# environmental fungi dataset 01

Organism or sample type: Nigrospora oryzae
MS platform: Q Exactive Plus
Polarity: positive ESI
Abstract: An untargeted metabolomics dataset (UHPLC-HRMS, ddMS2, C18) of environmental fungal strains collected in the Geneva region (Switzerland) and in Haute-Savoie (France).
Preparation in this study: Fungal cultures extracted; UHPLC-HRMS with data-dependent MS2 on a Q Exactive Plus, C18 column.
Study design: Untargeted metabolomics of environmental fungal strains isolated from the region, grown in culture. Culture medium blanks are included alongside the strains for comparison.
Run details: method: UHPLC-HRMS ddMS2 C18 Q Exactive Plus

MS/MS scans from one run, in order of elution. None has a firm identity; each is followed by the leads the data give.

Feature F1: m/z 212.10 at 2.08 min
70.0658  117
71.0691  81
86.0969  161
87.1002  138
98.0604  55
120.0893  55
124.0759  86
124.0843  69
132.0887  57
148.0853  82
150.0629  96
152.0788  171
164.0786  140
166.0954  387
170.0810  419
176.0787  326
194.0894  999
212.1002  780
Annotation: Fragments with one fitting formula: 98.0604 C5H8NO+, 86.0969 C5H12N+, 70.0658 C4H8N+.

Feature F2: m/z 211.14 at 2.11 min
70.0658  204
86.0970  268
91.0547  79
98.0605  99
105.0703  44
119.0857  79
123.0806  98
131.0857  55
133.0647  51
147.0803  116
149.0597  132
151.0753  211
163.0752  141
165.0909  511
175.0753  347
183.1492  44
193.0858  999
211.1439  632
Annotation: Not annotated.

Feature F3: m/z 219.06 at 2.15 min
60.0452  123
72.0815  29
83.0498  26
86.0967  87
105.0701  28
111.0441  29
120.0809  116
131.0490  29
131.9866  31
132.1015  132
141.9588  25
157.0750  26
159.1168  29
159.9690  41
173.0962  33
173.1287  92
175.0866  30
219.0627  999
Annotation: Fragments with one fitting formula: 120.0809 C8H10N+, 105.0701 C8H9+.

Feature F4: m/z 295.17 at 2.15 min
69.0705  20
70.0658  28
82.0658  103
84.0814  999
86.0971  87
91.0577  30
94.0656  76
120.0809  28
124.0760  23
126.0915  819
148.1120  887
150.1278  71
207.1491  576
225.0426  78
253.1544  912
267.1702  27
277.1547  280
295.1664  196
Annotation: Fragments with one fitting formula: 150.1278 C10H16N+, 148.1120 C10H14N+, 94.0656 C6H8N+, 86.0971 C5H12N+, 84.0814 C5H10N+, 82.0658 C5H8N+.

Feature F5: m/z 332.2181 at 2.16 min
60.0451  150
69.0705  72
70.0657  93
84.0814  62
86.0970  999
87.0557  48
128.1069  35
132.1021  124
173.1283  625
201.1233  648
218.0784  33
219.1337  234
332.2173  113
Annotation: Fragments with one fitting formula: 132.1021 C6H14NO2+, 86.0970 C5H12N+, 84.0814 C5H10N+, 70.0657 C4H8N+, 69.0705 C5H9+.

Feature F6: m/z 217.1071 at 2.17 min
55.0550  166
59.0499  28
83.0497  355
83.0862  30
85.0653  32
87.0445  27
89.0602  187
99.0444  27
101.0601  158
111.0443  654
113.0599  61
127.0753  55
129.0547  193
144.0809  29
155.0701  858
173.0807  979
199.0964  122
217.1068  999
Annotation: Fragments with one fitting formula: 129.0547 C6H9O3+, 127.0753 C7H11O2+, 113.0599 C6H9O2+, 111.0443 C6H7O2+, 101.0601 C5H9O2+, 89.0602 C4H9O2+, 83.0497 C5H7O+.

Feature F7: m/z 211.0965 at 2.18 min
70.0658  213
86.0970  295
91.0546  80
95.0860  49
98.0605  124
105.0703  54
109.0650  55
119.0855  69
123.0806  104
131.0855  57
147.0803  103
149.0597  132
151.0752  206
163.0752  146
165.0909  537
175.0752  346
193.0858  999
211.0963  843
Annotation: Fragments with one fitting formula: 131.0855 C10H11+, 123.0806 C8H11O+, 119.0855 C9H11+, 109.0650 C7H9O+, 105.0703 C8H9+, 91.0546 C7H7+.

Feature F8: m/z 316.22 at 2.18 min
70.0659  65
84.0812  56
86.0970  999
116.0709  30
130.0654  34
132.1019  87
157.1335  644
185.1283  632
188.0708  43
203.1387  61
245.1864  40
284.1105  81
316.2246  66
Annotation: Fragments with one fitting formula: 132.1019 C6H14NO2+, 86.0970 C5H12N+, 84.0812 C5H10N+.

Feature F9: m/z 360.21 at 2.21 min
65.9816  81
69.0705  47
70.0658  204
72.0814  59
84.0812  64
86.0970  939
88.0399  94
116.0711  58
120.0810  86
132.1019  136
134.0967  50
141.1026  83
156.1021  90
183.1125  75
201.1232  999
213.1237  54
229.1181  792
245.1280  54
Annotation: Fragments with one fitting formula: 156.1021 C8H14NO2+, 141.1026 C7H13N2O+, 134.0967 C9H12N+, 132.1019 C6H14NO2+, 120.0810 C8H10N+, 116.0711 C5H10NO2+, 88.0399 C3H6NO2+, 86.0970 C5H12N+, 84.0812 C5H10N+, 72.0814 C4H10N+.

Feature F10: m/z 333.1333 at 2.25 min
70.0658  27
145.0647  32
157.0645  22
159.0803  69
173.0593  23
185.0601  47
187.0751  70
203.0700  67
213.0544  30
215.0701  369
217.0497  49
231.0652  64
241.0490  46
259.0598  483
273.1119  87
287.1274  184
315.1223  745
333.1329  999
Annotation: Not annotated.

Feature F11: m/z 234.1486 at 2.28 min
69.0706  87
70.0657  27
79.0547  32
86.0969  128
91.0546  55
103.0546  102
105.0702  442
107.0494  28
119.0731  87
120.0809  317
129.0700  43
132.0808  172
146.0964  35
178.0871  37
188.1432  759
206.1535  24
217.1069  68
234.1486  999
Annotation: Fragments with one fitting formula: 132.0808 C9H10N+, 129.0700 C10H9+, 120.0809 C8H10N+, 105.0702 C8H9+, 103.0546 C8H7+, 91.0546 C7H7+, 86.0969 C5H12N+.

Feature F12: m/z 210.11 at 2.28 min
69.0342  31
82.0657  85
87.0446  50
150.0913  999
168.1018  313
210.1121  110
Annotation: Fragments with one fitting formula: 87.0446 C4H7O2+, 82.0657 C5H8N+.

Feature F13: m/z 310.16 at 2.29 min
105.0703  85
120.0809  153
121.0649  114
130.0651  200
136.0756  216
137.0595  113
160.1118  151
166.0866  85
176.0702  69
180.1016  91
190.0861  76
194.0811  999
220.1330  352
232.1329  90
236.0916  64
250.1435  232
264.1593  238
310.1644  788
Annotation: Fragments with one fitting formula: 166.0866 C9H12NO2+, 136.0756 C8H10NO+, 130.0651 C9H8N+, 121.0649 C8H9O+, 120.0809 C8H10N+, 105.0703 C8H9+.

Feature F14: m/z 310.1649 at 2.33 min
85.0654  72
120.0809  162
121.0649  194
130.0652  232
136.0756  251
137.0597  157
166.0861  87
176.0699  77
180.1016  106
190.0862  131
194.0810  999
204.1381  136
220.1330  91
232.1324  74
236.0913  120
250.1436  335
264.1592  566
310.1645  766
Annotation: Fragments with one fitting formula: 136.0756 C8H10NO+, 130.0652 C9H8N+, 121.0649 C8H9O+, 120.0809 C8H10N+, 85.0654 C5H9O+.

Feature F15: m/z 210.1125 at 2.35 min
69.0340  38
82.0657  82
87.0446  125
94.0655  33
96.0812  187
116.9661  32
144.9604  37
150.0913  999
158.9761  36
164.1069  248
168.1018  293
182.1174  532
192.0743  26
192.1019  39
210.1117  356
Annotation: Fragments with one fitting formula: 164.1069 C10H14NO+, 150.0913 C9H12NO+, 96.0812 C6H10N+, 87.0446 C4H7O2+, 82.0657 C5H8N+.

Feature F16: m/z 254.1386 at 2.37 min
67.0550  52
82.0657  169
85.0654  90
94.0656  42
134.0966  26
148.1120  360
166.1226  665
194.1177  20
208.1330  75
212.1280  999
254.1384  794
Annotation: Fragments with one fitting formula: 166.1226 C10H16NO+, 148.1120 C10H14N+, 85.0654 C5H9O+, 82.0657 C5H8N+.

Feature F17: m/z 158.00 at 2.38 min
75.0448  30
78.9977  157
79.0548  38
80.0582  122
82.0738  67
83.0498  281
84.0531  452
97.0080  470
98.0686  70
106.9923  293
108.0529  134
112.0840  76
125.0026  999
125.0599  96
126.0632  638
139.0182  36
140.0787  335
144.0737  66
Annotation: No annotation.

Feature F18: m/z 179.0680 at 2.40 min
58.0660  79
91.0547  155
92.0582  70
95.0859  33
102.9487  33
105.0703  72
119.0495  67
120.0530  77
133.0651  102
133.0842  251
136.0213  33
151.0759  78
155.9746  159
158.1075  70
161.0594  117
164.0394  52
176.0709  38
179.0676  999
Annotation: Fragments with one fitting formula: 95.0859 C7H11+.

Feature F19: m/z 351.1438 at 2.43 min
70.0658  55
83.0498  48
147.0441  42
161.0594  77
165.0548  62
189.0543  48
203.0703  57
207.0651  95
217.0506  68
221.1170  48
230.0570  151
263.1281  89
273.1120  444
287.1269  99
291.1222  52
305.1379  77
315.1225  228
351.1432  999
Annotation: Fragments with one fitting formula: 83.0498 C5H7O+, 70.0658 C4H8N+.

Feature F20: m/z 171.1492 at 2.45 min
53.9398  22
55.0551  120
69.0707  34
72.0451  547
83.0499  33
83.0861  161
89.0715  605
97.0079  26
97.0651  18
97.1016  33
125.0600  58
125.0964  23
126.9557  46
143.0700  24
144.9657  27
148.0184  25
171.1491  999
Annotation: Fragments with one fitting formula: 97.1016 C7H13+, 89.0715 C3H9N2O+, 83.0861 C6H11+.

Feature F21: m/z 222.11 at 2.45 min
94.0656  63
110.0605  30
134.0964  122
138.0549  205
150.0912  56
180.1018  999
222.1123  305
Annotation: Fragments with one fitting formula: 94.0656 C6H8N+.

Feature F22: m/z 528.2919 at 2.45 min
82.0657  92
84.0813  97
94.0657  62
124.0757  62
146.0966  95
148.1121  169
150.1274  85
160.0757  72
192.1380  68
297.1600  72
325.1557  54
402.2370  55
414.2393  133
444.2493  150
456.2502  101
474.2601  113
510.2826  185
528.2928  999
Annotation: Fragments with one fitting formula: 160.0757 C10H10NO+, 148.1121 C10H14N+, 146.0966 C10H12N+, 124.0757 C7H10NO+, 94.0657 C6H8N+, 84.0813 C5H10N+, 82.0657 C5H8N+.

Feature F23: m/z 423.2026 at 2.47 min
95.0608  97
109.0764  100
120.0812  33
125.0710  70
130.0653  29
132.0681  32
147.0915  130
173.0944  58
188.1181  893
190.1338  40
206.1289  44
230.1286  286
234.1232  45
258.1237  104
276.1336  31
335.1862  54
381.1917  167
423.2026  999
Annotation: Fragments with one fitting formula: 125.0710 C6H9N2O+, 109.0764 C6H9N2+, 95.0608 C5H7N2+.

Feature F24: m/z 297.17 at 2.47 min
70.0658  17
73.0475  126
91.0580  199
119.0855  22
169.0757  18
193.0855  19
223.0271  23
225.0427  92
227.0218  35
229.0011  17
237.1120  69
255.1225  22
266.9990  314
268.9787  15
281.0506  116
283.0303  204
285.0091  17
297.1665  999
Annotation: Likely siloxane background ion. Confidence 0.95.

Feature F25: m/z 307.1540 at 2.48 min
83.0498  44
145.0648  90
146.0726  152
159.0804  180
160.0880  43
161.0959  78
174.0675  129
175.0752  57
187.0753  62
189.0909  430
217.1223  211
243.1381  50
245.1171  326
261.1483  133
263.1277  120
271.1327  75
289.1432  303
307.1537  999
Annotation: Fragments with one fitting formula: 145.0648 C10H9O+, 83.0498 C5H7O+.
